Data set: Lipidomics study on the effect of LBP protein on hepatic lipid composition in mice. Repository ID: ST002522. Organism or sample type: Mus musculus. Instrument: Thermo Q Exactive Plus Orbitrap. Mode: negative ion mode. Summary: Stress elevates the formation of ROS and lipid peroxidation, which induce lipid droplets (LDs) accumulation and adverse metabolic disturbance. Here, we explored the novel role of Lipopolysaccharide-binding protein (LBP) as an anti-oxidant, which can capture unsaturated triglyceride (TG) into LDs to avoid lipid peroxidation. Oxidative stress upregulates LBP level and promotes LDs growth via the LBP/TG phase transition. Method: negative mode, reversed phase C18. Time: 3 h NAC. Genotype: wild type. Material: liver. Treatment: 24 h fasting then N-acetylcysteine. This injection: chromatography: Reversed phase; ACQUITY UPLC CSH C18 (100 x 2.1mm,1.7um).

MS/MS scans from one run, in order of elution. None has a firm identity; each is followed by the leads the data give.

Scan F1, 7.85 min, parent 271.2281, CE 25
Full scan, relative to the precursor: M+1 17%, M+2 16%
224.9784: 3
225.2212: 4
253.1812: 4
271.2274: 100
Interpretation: The ion is C16H31O3-.

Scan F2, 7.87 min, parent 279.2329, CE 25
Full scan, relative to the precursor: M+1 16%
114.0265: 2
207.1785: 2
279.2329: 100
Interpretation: The ion is C18H31O2-. May be an in-source fragment.

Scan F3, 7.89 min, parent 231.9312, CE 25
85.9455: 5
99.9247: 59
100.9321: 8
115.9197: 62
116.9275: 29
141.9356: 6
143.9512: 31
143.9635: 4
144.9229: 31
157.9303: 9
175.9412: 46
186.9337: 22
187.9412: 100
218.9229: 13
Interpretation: Reads as inorganic or metal-containing ion.

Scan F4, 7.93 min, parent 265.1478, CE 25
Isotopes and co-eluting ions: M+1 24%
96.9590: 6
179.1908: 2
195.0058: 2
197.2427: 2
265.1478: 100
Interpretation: Reads as inorganic or metal-containing ion. This scan alone may not settle the call.

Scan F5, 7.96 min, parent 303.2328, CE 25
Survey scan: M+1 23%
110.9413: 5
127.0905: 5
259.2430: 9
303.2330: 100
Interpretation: Ion formula probably C20H31O2-. May be an in-source fragment.

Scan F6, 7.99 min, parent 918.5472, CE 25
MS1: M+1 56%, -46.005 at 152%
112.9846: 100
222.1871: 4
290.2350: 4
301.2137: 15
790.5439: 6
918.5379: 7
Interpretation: Ion formula probably C50H81NO12P-. This scan alone may not settle the call. Much of the strong signal is not assigned to this ion.

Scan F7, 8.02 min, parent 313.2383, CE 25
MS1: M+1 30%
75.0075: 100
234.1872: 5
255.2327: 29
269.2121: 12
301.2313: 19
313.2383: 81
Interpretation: Ion formula probably C18H33O4-. May be an in-source fragment.

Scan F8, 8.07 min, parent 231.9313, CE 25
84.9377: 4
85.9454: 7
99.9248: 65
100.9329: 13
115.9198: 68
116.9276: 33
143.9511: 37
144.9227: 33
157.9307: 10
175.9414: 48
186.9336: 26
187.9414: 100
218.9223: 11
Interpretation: Reads as inorganic or metal-containing ion.

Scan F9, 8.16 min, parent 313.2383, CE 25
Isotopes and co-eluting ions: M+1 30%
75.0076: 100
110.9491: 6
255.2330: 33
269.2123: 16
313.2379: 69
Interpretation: Ion formula probably C18H33O4-. May be an in-source fragment.

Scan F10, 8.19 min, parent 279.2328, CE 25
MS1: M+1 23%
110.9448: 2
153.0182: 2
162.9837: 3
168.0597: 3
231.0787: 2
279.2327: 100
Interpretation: Ion formula probably C18H31O2-. This scan alone may not settle the call.

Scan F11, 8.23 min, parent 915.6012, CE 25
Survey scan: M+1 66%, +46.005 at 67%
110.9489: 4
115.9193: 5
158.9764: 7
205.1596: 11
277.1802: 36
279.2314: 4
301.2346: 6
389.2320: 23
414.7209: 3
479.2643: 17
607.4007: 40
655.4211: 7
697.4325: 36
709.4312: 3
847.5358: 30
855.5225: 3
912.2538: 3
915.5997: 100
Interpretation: [M-H]- of C56H84O10; a weak lead is CC(C)(C)c1cc(CCC(=O)OCC(CO)(COC(=O)CCc2cc(C(C)(C)C)c(O)c(C(C)(C)C)c2)COC(=O)CCc2cc(C(C)(C)C)c(O)c(C(C)(C)C)c2)cc(C(C)(C)C)c1O or something close to it. Class: Benzene and substituted derivatives.
Assigned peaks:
  205.1596 C14H21O-
  277.1802 C17H25O3-
  389.2320 C23H33O5-
  479.2643 C26H39O8-
  607.4007 C38H55O6-
  655.4211 C39H59O8-
  697.4325 C41H61O9-
  709.4312 C42H61O9-
  847.5358 C51H75O10- (C5H8 lost)
  915.5997 precursor
Chance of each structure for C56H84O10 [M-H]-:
  CC(C)(C)c1cc(CCC(=O)OCC(CO)(COC(=O)CCc2cc(C(C)(C)C)c(O)c(C(C)(C)C)c2)COC(=O)CCc2cc(C(C)(C)C)c(O)c(C(C)(C)C)c2)cc(C(C)(C)C)c1O: 0.35
  none of these: 0.65

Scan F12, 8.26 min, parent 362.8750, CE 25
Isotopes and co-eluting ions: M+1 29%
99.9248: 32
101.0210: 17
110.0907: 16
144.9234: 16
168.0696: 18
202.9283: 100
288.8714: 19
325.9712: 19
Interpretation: Reads as inorganic or metal-containing ion.

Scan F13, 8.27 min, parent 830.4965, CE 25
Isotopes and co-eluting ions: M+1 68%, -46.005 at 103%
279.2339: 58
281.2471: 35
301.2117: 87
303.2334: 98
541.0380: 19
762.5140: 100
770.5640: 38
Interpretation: Ion formula probably C44H74NNaO10P-. Another ion of the same compound would help confirm this.

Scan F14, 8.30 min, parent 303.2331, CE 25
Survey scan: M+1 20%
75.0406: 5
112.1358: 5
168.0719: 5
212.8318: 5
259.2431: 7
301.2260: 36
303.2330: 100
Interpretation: The ion is C20H31O2-. This scan alone may not settle the call.

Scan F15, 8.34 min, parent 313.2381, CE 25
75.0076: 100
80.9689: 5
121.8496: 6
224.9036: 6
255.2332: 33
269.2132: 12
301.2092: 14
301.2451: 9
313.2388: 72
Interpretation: Ion C18H33O4-, likely [M-H]- of C18H34O4; structure open.

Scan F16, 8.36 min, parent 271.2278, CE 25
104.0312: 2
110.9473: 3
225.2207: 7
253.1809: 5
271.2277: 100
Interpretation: Ion formula probably C16H31O3-.

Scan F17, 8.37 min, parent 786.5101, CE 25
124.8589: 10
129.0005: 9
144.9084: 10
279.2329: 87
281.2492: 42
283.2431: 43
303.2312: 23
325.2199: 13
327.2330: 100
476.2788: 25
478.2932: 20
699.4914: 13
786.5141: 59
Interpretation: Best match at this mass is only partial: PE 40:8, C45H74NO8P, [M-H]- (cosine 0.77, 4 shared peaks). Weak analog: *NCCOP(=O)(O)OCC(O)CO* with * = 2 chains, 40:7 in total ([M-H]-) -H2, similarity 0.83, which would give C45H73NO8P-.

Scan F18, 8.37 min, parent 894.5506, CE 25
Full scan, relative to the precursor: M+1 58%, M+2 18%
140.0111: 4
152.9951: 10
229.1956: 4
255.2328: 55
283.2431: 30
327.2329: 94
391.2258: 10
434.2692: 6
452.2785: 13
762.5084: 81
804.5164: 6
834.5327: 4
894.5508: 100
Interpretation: Ion C48H81NO12P-, likely [M-H]- of C48H82NO12P; structure open. Class: Glycerophospholipids.
Assigned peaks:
  140.0111 C2H7NO4P-
  152.9951 C3H6O5P-
  229.1956 C17H25-
  255.2328 C16H31O2-
  283.2431 C21H31-
  327.2329 C22H31O2-
  391.2258 C19H36O6P-
  434.2692 C28H36NO3-
  452.2785 C21H43NO7P-
  762.5084 C43H73NO8P-
  804.5164 C45H75NO9P- (C3H6O3 lost)
  894.5508 precursor

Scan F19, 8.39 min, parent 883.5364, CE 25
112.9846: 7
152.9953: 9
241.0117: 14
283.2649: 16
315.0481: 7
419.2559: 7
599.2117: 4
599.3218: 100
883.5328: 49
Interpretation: The ion is C47H80O13P-.

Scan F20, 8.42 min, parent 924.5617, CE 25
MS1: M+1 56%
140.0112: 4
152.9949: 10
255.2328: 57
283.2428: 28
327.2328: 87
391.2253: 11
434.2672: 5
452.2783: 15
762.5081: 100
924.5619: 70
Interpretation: [M-H]- of C49H84NO13P; a weak lead is CCC=CCC=CCC=CCC=CCC=CCC=CCCC(=O)OC(COC(=O)CCCCCCCCCCCCCCC)COP(=O)(O)OCCNCC1(O)OCC(O)C(O)C1O or something close to it.
Assigned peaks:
  140.0112 C2H7NO4P-
  152.9949 C3H6O5P-
  255.2328 C16H31O2-
  283.2428 C21H31-
  327.2328 C22H31O2-
  391.2253 C19H36O6P-
  434.2672 C21H41NO6P-
  452.2783 C21H43NO7P-
  762.5081 C43H73NO8P-
  924.5619 precursor
Chance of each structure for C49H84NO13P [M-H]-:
  CCC=CCC=CCC=CCC=CCC=CCC=CCCC(=O)OC(COC(=O)CCCCCCCCCCCCCCC)COP(=O)(O)OCCNCC1(O)OCC(O)C(O)C1O: 0.64
  CCC=CCC=CCC=CCC=CCC=CCC=CCCC(=O)OC(COC1OC(COC(=O)CCCCCCCCCCCCCCC)C(O)C(O)C1O)COP(=O)(O)OCCN (in silico): 0.03
  none of these: 0.33

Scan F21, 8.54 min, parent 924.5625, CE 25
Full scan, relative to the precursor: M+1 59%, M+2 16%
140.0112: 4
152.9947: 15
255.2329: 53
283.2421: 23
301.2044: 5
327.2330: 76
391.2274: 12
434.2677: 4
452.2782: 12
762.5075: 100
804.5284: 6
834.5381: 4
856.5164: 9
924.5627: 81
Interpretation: [M-H]- of C49H84NO13P; a weak lead is CCC=CCC=CCC=CCC=CCC=CCC=CCCC(=O)OC(COC(=O)CCCCCCCCCCCCCCC)COP(=O)(O)OCCNCC1(O)OCC(O)C(O)C1O or something close to it.
Assigned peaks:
  140.0112 C2H7NO4P-
  152.9947 C3H6O5P-
  255.2329 C16H31O2-
  283.2421 C21H31-
  327.2330 C22H31O2-
  391.2274 C26H31O3-
  434.2677 C21H41NO6P-
  452.2782 C21H43NO7P-
  762.5075 C43H73NO8P-
  924.5627 precursor
Chance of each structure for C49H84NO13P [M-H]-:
  CCC=CCC=CCC=CCC=CCC=CCC=CCCC(=O)OC(COC(=O)CCCCCCCCCCCCCCC)COP(=O)(O)OCCNCC1(O)OCC(O)C(O)C1O: 0.64
  CCC=CCC=CCC=CCC=CCC=CCC=CCCC(=O)OC(COC1OC(COC(=O)CCCCCCCCCCCCCCC)C(O)C(O)C1O)COP(=O)(O)OCCN (in silico): 0.03
  none of these: 0.33

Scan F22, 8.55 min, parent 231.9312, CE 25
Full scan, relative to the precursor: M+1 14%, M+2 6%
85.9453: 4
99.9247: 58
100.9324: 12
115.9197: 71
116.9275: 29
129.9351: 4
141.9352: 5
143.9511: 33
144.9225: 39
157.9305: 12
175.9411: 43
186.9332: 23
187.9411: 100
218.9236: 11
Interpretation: Reads as inorganic or metal-containing ion.

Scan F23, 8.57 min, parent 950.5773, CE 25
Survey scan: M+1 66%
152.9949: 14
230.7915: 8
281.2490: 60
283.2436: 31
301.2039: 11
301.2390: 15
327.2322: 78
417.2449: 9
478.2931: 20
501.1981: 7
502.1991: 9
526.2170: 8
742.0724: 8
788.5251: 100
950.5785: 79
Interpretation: [M-H]- of C51H86NO13P; a weak lead is CCC=CCC=CCC=CCC=CCC=CCC=CCCC(=O)OC(COC(=O)CCCCCCCC=CCCCCCCCC)COP(=O)(O)OCCNCC1(O)OCC(O)C(O)C1O or something close to it. Class: Glycerophospholipids.
Assigned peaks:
  152.9949 C3H6O5P-
  281.2490 C18H33O2-
  283.2436 C21H31-
  301.2039 C19H27NO2-•
  301.2390 C17H33O4-
  327.2322 C22H31O2-
  478.2931 C23H45NO7P-
  502.1991 C26H33NO7P-
  788.5251 C45H75NO8P-
  950.5785 precursor
Chance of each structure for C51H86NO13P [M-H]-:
  CCC=CCC=CCC=CCC=CCC=CCC=CCCC(=O)OC(COC(=O)CCCCCCCC=CCCCCCCCC)COP(=O)(O)OCCNCC1(O)OCC(O)C(O)C1O: 0.24
  CCC=CCC=CCC=CCC=CCC=CCC=CCCC(=O)OCC(COP(=O)(O)OCCNCC1(O)OCC(O)C(O)C1O)OC(=O)CCCCCCCC=CCCCCCCCC: 0.18
  none of these: 0.58

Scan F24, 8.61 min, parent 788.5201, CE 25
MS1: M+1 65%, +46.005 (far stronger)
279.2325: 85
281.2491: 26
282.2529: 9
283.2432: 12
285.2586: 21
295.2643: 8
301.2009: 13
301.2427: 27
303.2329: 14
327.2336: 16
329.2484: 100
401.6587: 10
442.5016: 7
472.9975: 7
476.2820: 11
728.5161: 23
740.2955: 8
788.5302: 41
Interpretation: Ion formula probably C43H76NNaO8P-. Another ion of the same compound would help confirm this.
Assigned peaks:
  279.2325 C18H31O2-
  281.2491 C18H33O2-
  283.2432 C21H31-
  285.2586 C21H33-
  295.2643 C19H35O2-
  301.2009 C16H29O5-
  303.2329 C20H31O2-
  327.2336 C22H31O2-
  329.2484 C22H33O2-

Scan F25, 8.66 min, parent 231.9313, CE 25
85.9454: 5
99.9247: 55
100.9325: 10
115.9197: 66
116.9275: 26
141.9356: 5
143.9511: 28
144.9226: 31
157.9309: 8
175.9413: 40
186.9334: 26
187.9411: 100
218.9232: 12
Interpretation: Reads as inorganic or metal-containing ion.
